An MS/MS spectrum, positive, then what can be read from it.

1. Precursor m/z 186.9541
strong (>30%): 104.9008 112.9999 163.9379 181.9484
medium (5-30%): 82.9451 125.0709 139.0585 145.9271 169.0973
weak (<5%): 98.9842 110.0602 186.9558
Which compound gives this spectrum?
Likely inorganic or metal-containing ion. This scan alone may not settle the call. Confidence 0.78. Observed at 39 s.

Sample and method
Source given for the study: environmental samples
Mass spectrometer: Q Exactive
Preparation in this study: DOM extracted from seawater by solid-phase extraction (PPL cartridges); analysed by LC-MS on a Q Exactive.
Run details: setting: coral reef; material: coral reef seawater dissolved organic matter; extract: solid-phase extraction (PPL); method: Q Exactive LC-MS
Data set: DOM - Curacao Coral Reef
Tags: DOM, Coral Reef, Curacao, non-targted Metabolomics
